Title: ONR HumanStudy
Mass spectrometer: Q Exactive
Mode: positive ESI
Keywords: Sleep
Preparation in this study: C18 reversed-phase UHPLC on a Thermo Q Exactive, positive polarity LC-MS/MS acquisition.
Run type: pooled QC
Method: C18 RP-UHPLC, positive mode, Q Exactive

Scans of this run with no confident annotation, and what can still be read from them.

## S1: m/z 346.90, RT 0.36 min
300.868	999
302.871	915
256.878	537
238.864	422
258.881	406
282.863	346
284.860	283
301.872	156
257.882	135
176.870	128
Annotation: Likely inorganic or metal-containing ion. Confidence 0.80.

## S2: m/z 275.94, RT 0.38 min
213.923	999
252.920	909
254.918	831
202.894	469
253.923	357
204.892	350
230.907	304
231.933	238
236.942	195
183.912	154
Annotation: Likely inorganic or metal-containing ion. Confidence 0.80.

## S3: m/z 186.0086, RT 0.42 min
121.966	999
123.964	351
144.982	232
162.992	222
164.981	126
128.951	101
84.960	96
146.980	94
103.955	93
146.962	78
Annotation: Likely inorganic or metal-containing ion. Confidence 0.80.

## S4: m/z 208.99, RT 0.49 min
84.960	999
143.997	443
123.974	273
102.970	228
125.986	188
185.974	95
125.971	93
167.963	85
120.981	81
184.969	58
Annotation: Likely inorganic or metal-containing ion. Confidence 0.80.

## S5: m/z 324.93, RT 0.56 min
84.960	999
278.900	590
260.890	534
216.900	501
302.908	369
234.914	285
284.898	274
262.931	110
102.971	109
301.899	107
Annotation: Likely inorganic or metal-containing ion. Confidence 0.80.

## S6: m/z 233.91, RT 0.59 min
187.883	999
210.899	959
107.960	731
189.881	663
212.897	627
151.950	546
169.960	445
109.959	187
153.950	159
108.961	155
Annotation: Likely inorganic or metal-containing ion. Confidence 0.80.

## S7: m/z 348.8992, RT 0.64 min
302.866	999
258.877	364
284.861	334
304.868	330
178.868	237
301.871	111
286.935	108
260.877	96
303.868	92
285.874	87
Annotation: Likely inorganic or metal-containing ion. Confidence 0.80.

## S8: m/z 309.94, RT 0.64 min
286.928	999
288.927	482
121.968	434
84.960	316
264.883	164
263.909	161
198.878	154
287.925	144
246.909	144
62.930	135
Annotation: Likely inorganic or metal-containing ion. Confidence 0.80.

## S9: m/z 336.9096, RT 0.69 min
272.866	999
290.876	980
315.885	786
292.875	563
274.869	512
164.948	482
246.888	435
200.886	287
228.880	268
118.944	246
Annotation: Likely inorganic or metal-containing ion. Confidence 0.80.

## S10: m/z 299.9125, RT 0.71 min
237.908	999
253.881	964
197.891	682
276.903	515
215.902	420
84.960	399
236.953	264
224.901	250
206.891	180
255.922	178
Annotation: Likely inorganic or metal-containing ion. Confidence 0.80.

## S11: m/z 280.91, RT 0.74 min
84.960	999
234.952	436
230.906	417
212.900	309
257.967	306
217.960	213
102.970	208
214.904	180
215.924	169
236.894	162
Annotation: Likely inorganic or metal-containing ion. Confidence 0.80.

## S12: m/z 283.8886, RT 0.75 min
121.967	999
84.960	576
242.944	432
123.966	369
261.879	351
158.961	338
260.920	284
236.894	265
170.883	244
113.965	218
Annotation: Likely inorganic or metal-containing ion. Confidence 0.80.

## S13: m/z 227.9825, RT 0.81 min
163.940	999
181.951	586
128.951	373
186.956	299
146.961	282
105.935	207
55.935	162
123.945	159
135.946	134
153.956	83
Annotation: Likely inorganic or metal-containing ion. Confidence 0.80.

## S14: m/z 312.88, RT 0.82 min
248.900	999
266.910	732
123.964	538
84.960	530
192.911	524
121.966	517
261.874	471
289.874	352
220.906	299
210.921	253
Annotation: Likely inorganic or metal-containing ion. Confidence 0.80.

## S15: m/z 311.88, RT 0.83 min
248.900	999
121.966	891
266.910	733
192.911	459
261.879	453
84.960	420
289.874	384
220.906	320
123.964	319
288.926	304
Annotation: Likely inorganic or metal-containing ion. Confidence 0.80.

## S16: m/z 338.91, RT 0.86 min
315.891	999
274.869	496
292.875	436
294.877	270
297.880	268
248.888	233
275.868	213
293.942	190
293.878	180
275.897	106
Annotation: Likely inorganic or metal-containing ion. Confidence 0.80.

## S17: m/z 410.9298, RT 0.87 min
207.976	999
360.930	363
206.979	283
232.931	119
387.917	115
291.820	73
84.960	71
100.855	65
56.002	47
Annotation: Likely inorganic or metal-containing ion. Confidence 0.80.

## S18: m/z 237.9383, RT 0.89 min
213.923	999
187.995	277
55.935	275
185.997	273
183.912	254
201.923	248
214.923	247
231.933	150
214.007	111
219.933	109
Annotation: Likely inorganic or metal-containing ion. Confidence 0.80.

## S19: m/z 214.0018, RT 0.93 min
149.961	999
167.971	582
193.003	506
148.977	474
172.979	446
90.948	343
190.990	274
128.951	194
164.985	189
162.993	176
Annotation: Likely inorganic or metal-containing ion. Confidence 0.80.

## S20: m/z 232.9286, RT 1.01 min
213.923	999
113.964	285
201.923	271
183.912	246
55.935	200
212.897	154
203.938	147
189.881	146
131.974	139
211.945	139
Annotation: Likely inorganic or metal-containing ion. Confidence 0.80.

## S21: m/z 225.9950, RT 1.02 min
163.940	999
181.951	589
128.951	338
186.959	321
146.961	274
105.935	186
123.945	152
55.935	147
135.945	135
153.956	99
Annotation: Likely inorganic or metal-containing ion. Confidence 0.80.

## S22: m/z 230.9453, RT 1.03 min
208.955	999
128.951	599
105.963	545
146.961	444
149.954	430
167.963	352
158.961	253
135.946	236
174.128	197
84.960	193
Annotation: Likely inorganic or metal-containing ion. Confidence 0.80.

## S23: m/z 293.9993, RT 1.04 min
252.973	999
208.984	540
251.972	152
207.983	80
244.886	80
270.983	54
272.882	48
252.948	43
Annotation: Likely inorganic or metal-containing ion. Confidence 0.80.

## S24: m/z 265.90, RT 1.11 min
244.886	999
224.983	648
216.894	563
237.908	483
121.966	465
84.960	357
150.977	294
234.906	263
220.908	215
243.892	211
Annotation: Likely inorganic or metal-containing ion. Confidence 0.80.

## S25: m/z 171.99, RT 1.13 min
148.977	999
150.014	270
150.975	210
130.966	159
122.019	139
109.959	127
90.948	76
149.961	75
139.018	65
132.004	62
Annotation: Likely inorganic or metal-containing ion. Confidence 0.80.

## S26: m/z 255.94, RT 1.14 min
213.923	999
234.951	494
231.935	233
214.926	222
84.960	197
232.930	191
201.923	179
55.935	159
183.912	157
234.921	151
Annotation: Likely inorganic or metal-containing ion. Confidence 0.80.

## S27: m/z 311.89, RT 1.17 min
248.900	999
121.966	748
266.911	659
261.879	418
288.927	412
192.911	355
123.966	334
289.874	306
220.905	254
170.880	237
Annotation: Likely inorganic or metal-containing ion. Confidence 0.80.

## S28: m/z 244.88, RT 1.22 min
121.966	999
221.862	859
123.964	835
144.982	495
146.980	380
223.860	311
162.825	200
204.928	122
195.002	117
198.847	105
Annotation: Likely inorganic or metal-containing ion. Confidence 0.80.

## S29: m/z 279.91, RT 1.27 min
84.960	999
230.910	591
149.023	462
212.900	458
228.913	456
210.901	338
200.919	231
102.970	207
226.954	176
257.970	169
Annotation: Likely inorganic or metal-containing ion. Confidence 0.80.

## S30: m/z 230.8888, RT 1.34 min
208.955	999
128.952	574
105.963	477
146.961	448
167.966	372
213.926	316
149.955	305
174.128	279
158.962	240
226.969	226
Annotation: Likely inorganic or metal-containing ion. Confidence 0.80.

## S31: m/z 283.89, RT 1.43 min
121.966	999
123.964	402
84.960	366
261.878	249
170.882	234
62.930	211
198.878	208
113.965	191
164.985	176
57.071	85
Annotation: Likely inorganic or metal-containing ion. Confidence 0.80.

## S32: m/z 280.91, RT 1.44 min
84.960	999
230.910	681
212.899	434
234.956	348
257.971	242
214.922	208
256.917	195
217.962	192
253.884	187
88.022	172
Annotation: Likely inorganic or metal-containing ion. Confidence 0.80.

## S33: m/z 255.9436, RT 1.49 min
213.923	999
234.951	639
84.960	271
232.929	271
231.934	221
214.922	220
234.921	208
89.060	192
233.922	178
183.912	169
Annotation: Likely inorganic or metal-containing ion. Confidence 0.80.

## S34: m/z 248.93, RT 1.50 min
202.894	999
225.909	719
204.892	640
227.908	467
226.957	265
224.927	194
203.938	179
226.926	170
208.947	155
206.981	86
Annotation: Likely inorganic or metal-containing ion. Confidence 0.80.
